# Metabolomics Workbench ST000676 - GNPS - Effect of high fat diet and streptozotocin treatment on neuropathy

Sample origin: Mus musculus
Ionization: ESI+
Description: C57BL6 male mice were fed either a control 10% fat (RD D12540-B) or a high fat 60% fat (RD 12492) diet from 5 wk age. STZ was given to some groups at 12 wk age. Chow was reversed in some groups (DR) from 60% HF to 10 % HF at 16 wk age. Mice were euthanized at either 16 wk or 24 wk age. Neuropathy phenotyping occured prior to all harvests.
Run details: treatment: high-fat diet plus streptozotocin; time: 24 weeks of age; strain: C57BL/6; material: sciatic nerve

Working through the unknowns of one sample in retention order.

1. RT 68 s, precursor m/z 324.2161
strong (>30%): 149.022 [C8H5O3+] 279.158 [C16H23O4+ (loss of C2H7N)] 324.218 [precursor]
medium (5-30%): 205.084 307.231
weak (<5%): 115.072 279.087 279.104 289.159 289.252 307.190 [C18H27O4+ (loss of NH3)] 307.254
ID: Composition C18H30NO4+; not identified further. This scan alone may not settle the call. Estimated probability 0.95.

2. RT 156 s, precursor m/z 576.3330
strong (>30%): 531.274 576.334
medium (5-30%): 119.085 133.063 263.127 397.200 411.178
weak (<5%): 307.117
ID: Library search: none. Formula: undetermined. Precursor loses C2H7N to 531.274. Small ions: 119.085 C9H11+.

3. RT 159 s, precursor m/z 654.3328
strong (>30%): 581.242 [C29H43O8P2+ (loss of C4H11N)] 637.304 [C33H51O8P2+ (loss of NH3)]
medium (5-30%): 393.086 [C15H23O8P2+] 525.180 [C25H35O8P2+] 654.331 [precursor]
weak (<5%): 337.023 469.117 635.277 638.962
ID: [M+NH4]+ of C33H50O8P2; best candidate, uncertain: CC(C)(C)c1ccc(OP2(=O)OCC3(CO2)COP(=O)(Oc2ccc(C(C)(C)C)cc2C(C)(C)C)OC3)c(C(C)(C)C)c1. Estimated probability 0.63.
Candidates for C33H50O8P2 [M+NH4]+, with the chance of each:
- CC(C)(C)c1ccc(OP2(=O)OCC3(CO2)COP(=O)(Oc2ccc(C(C)(C)C)cc2C(C)(C)C)OC3)c(C(C)(C)C)c1: 63%
- something else: 37%

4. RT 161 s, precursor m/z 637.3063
strong (>30%): 581.242 [C29H43O8P2+ (loss of C4H8)] 637.305 [precursor]
medium (5-30%): 337.024 393.086 [C15H23O8P2+] 469.117 [C21H27O8P2+] 525.180 [C25H35O8P2+]
weak (<5%): 635.277
ID: Ion formula probably C33H51O8P2+. This ion alone may not settle the call. Estimated probability 0.75.

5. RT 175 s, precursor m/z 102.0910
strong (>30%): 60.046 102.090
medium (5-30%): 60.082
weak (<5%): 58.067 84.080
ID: Ion formula probably C5H12NO+.

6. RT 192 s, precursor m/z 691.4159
strong (>30%): 301.140 [C16H22NaO4+] 413.267 691.422 [precursor]
medium (5-30%): 631.485
weak (<5%): 576.489
ID: Ion formula probably C40H60NaO8+. Estimated probability 0.59.

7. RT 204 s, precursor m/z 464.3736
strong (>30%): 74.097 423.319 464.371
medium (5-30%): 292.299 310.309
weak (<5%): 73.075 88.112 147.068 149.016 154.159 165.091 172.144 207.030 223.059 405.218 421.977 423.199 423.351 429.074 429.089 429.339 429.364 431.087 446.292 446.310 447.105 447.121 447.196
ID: Ion formula probably C28H50NO4+. This scan alone may not settle the call.

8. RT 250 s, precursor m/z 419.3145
strong (>30%): 149.022 [C8H5O3+] 419.314 [precursor]
medium (5-30%): 71.088 85.100 [C6H13+] 127.145 275.163 [C17H23O3+] 293.168 384.324 402.345
weak (<5%): 57.070 57.074 89.114 117.064 167.044 251.240 384.340
ID: C26H43O4+; most likely C26H42O4 as [M+H]+. No structure assigned. This scan alone may not settle the call. Estimated probability 0.84.
Candidates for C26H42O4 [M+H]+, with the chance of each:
- Diisononyl phthalate, CC(C)CCCCCCOC(=O)c1ccccc1C(=O)OCCCCCCC(C)C: 12%
- Bis(3,5,5-trimethylhexyl) phthalate, CC(CCOC(=O)c1ccccc1C(=O)OCCC(C)CC(C)(C)C)CC(C)(C)C: 8%
- bis(3,4,4-trimethylhexyl) benzene-1,2-dicarboxylate, CCC(C)(C)C(C)CCOC(=O)c1ccccc1C(=O)OCCC(C)C(C)(C)CC: 7%
- bis(4,6-dimethylheptyl) benzene-1,2-dicarboxylate, CC(C)CC(C)CCCOC(=O)c1ccccc1C(=O)OCCCC(C)CC(C)C: 6%
- bis(4,5,5-trimethylhexyl) benzene-1,2-dicarboxylate, CC(CCCOC(=O)c1ccccc1C(=O)OCCCC(C)C(C)(C)C)C(C)(C)C: 5%
- something else: 62%

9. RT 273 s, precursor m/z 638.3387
strong (>30%): 621.311 [C33H51O7P2+ (loss of NH3)]
medium (5-30%): 301.139 453.123 [C21H27O7P2+] 509.185 [C25H35O7P2+] 565.248 [C29H43O7P2+ (loss of C4H11N)] 638.337 [precursor]
weak (<5%): 223.051 271.205 279.114 335.177
ID: Ion formula probably C33H54NO7P2+. Estimated probability 0.59.
Candidates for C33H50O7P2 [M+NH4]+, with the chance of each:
- CC(C)(C)c1ccc(OP2OCC3(CO2)COP(=O)(Oc2ccc(C(C)(C)C)cc2C(C)(C)C)OC3)c(C(C)(C)C)c1: 39%
- something else: 61%

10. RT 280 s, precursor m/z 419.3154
strong (>30%): 149.022 [C8H5O3+] 419.315 [precursor]
medium (5-30%): 57.072 71.088 85.103 127.147 [C9H19+] 275.165 [C17H23O3+] 293.173 [C17H25O4+]
weak (<5%): 121.028 147.115 167.031 337.186 363.121
ID: Likely Diisononyl phthalate, CC(C)CCCCCCOC(=O)c1ccccc1C(=O)OCCCCCCC(C)C or a close isomer (C26H42O4, [M+H]+). Class: Benzene and substituted derivatives. Estimated probability 0.76.
Candidates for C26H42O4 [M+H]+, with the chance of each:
- Diisononyl phthalate, CC(C)CCCCCCOC(=O)c1ccccc1C(=O)OCCCCCCC(C)C: 76%
- Bis(3,5,5-trimethylhexyl) phthalate, CC(CCOC(=O)c1ccccc1C(=O)OCCC(C)CC(C)(C)C)CC(C)(C)C: 8%
- something else: 16%

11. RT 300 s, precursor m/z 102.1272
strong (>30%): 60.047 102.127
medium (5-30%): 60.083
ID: Ion formula probably C6H16N+. Some main peaks are unassigned, so the spectrum may be mixed.

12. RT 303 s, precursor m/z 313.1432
strong (>30%): 91.055 [C7H7+] 149.022 [C8H5O3+] 205.088 313.140 [precursor]
weak (<5%): 59.061 65.039 121.029 239.071 296.237
ID: Likely Benzyl butyl phthalate, CCCCOC(=O)c1ccccc1C(=O)OCc1ccccc1 or a close isomer (C19H20O4, [M+H]+). Class: Benzene and substituted derivatives. Estimated probability 0.72.
Candidates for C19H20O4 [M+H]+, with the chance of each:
- Benzyl butyl phthalate, CCCCOC(=O)c1ccccc1C(=O)OCc1ccccc1: 72%
- something else: 28%

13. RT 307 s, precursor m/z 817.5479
strong (>30%): 688.396 [C40H54N3O7+] 817.544 [precursor]
medium (5-30%): 219.173 [C15H23O+] 576.270 [C32H38N3O7+] 632.333 [C36H46N3O7+] 744.461 [C44H62N3O7+ (loss of C4H11N)] 800.523 [C48H70N3O7+ (loss of NH3)]
weak (<5%): 163.111 [C11H15O+] 184.073 346.175 470.227 564.336 720.565 782.500
ID: Ion formula probably C48H73N4O7+. This scan alone may not settle the call. Estimated probability 0.71.

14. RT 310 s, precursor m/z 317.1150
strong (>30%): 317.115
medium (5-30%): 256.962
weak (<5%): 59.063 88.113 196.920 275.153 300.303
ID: Ion formula probably C16H22KO4+. This ion alone may not settle the call.

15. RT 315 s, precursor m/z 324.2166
strong (>30%): 149.022 [C8H5O3+] 279.158 [C16H23O4+ (loss of C2H7N)] 324.217 [precursor]
medium (5-30%): 205.084
weak (<5%): 113.058 222.081 278.304 279.095
ID: Ion formula probably C18H30NO4+. This scan alone may not settle the call. Estimated probability 0.88.
